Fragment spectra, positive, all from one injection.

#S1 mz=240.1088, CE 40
- 56.050	73 C3H6N+
- 73.913	53
- 86.035	51
- 111.092	63 C6H11N2+
- 121.050	55 C5H5N4+
- 124.039	74 C6H6NO2+
- 125.108	66 C7H13N2+
- 126.053	52
- 154.072	111 C5H8N5O+ (C4H6O2 lost)
- 165.064	704 C6H7N5O+•
- 166.072	225 C6H8N5O+ (C3H6O2 lost)
- 166.142	155
- 168.088	553 C6H10N5O+ (C3H4O2 lost)
- 170.129	73
- 177.110	77
- 178.072	104 C7H8N5O+ (C2H6O2 lost)
- 179.080	352 C7H9N5O+•
- 180.088	151 C7H10N5O+ (C2H4O2 lost)
- 188.002	65
- 194.137	562
- 195.075	146 C7H9N5O2+•
- 196.083	733 C7H10N5O2+ (C2H4O lost)
- 206.012	132
- 213.132	147
- 222.098	295 C9H12N5O2+ (H2O lost)
- 222.131	131
- 223.039	71
- 240.109	999 precursor
ID: Tentatively Dihydrobiopterin, CC(O)C(O)C1=Nc2c([nH]c(N)nc2=O)NC1 or a related isomer (C9H13N5O3, [M+H]+). Class: Pteridines and derivatives. Confidence 0.50. The spectrum may be mixed. It comes off at 435 s.
Chance of each structure for C9H13N5O3 [M+H]+: 0.22 Dihydrobiopterin, CC(O)C(O)C1=Nc2c([nH]c(N)nc2=O)NC1; 0.78 something else

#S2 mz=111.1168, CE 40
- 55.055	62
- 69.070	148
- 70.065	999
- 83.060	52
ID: Low-mass fragments fit 69.070 C5H9+, 55.055 C4H7+. No formula scored well. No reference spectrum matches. The spectrum may be mixed. It comes off at 455 s.

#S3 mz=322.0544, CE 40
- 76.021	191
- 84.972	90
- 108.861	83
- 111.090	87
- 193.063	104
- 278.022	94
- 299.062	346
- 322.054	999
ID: The ion is C10H13KN5O5+. Another ion of the same compound would help confirm this. It comes off at 455 s.

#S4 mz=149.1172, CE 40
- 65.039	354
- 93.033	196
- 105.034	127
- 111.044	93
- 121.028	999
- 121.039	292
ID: Tentative composition C7H17O3+. The spectrum may be mixed. It comes off at 447 s.

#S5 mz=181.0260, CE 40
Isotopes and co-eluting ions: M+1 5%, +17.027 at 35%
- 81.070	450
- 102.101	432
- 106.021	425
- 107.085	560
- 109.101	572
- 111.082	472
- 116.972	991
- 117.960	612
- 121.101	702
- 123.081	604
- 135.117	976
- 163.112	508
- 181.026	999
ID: The ion is C7H10KO3+. Another ion of the same compound would help confirm this. Some main peaks are unassigned, so the spectrum may be mixed. It comes off at 431 s.

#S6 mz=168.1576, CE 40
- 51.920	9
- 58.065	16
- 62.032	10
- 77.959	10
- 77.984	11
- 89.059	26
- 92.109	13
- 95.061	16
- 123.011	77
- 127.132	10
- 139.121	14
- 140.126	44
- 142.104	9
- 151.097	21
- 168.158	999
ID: The ion is C10H19N2+. The selected precursor is its M+1 isotope peak. It comes off at 441 s.

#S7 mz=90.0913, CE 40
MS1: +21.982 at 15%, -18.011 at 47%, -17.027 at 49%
- 55.054	76 C4H7+ (H2O + NH3 lost)
- 72.081	999 C4H10N+ (H2O lost)
- 90.091	644 precursor
ID: The ion is C4H12NO+. Class: Organonitrogen compounds. May be an in-source fragment. Confidence 1.00. It comes off at 447 s.

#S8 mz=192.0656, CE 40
- 84.044	125 C4H6NO+
- 85.028	254 C4H5O2+
- 101.023	103 C4H5O3+ (C6H5N lost)
- 104.034	41 C3H6NO3+ (C7H4 lost)
- 112.039	74 C5H6NO2+ (C5H4O lost)
- 113.023	41 C5H5O3+ (C5H5N lost)
- 119.049	70 C8H7O+ (C2H3NO2 lost)
- 128.034	45 C5H6NO3+ (C5H4 lost)
- 130.050	188
- 146.045	292
- 146.060	999 C9H8NO+ (CH2O2 lost)
- 147.063	55
- 156.029	172
- 164.056	64
- 174.040	497
- 192.066	59 precursor
ID: Tentative composition C10H10NO3+. Confidence 0.89. The spectrum may be mixed. It comes off at 451 s.
Chance of each structure for C10H9NO3 [M+H]+: 0.10 2-oxo-1,2,3,4-tetrahydroquinoline-4-carboxylic acid, O=C(O)C1CC(O)=Nc2ccccc21; 0.90 something else

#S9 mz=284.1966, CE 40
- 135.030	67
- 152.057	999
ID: Tentative composition C14H26N3O3+. The call may need more than this one scan. The spectrum may be mixed. It comes off at 454 s.

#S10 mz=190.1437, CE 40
- 70.065	81 C4H8N+
- 85.065	61 C5H9O+
- 98.060	473 C5H8NO+ (C4H12O2 lost)
- 116.071	859 C5H10NO2+ (C4H10O lost)
- 121.028	108
- 127.095	53
- 144.138	79 C8H18NO+ (CH2O2 lost)
- 149.023	999
- 190.143	439 precursor
ID: The ion is C9H20NO3+. Confidence 1.00. The spectrum may be mixed. It comes off at 452 s.

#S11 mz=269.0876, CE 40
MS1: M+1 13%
- 104.067	236
- 109.101	226 C8H13+
- 136.062	323 C7H8N2O+•
- 137.046	999 C5H5N4O+
- 174.103	188
- 232.975	384
ID: Tentatively Allopurinol riboside, OCC1OC(n2ncc3c(O)ncnc32)C(O)C1O (C10H12N4O5, [M+H]+). Confidence 0.52. It comes off at 431 s.
Chance of each structure for C10H12N4O5 [M+H]+: 0.52 Allopurinol riboside, OCC1OC(n2ncc3c(O)ncnc32)C(O)C1O; 0.05 Inosine, O=c1nc[nH]c2c1ncn2C1OC(CO)C(O)C1O; 0.43 something else

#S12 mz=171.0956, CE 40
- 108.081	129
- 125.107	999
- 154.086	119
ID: The ion is C7H12N3O2+. The selected precursor is its M+1 isotope peak. The spectrum may be mixed. It comes off at 444 s.

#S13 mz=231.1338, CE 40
- 60.044	74 C2H6NO+
- 60.081	205 C3H10N+
- 67.054	51 C5H7+
- 70.065	158 C4H8N+
- 84.081	999 C5H10N+
- 85.065	98 C5H9O+
- 86.096	162 C5H12N+
- 102.091	45 C5H12NO+
- 116.071	400 C5H10NO2+
- 126.091	318 C7H12NO+
- 128.107	56 C7H14NO+
- 130.086	648 C6H12NO2+
- 154.086	78 C8H12NO2+ (C2H7NO2 lost)
- 172.097	150 C8H14NO3+ (C2H5NO lost)
- 189.160	102
ID: Tentatively N,N'-Diacetyl-lysine, CC(=O)NCCCCC(NC(C)=O)C(=O)O (C10H18N2O4, [M+H]+). Confidence 0.67. The spectrum may be mixed. It comes off at 442 s.
Chance of each structure for C10H18N2O4 [M+H]+: 0.67 N,N'-Diacetyl-lysine, CC(=O)NCCCCC(NC(C)=O)C(=O)O; 0.33 something else

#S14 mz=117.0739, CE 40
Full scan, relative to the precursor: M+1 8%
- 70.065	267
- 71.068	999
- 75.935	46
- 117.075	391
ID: The ion is C5H10NO2+. The selected precursor is its M+1 isotope peak. It comes off at 452 s.

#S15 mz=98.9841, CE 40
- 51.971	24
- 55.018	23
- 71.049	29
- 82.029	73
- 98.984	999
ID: Tentative composition H4O4P+. May be an in-source fragment. It comes off at 435 s.

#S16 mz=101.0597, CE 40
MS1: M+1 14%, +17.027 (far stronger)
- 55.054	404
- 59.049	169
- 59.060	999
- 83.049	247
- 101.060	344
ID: C5H9O2+; most likely C5H8O2 as [M+H]+. No structure assigned. It comes off at 443 s.

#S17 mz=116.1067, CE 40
- 70.065	999 C4H8N+ (C2H6O lost)
ID: The ion is C6H14NO+. A better scan would help confirm this. Confidence 0.98. The spectrum may be mixed. It comes off at 446 s.

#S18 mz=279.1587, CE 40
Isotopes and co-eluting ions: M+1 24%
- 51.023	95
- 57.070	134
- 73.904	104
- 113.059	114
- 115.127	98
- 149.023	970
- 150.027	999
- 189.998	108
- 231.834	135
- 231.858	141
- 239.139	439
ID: The ion is C16H23O4+. Some main peaks are unassigned, so the spectrum may be mixed. It comes off at 446 s.

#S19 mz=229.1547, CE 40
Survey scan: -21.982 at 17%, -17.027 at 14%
- 51.896	35
- 55.018	31 C3H3O+
- 61.919	30
- 70.065	169 C4H8N+
- 72.081	44 C4H10N+
- 84.081	72 C5H10N+
- 95.086	37 C7H11+
- 99.008	75 C4H3O3+
- 114.056	38 C5H8NO2+
- 124.112	68 C8H14N+
- 142.086	213 C7H12NO2+ (C4H9NO lost)
- 212.069	59
- 227.159	56
- 227.186	111
- 229.155	999 precursor
ID: Tentative composition C11H21N2O3+. The call may need more than this one scan. Confidence 0.84. It comes off at 452 s.
Chance of each structure for C11H20N2O3 [M]+: 0.49 Tmap, CC(C(=O)N1CCCC1C(=O)[O-])[N+](C)(C)C; 0.51 something else

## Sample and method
MS platform: Thermo Q Exactive HF-X Orbitrap
Study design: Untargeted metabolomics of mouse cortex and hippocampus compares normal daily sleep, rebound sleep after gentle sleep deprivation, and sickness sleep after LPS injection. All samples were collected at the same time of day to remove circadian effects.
Run type: pooled QC
Method: data-dependent MS/MS, positive mode
Sample: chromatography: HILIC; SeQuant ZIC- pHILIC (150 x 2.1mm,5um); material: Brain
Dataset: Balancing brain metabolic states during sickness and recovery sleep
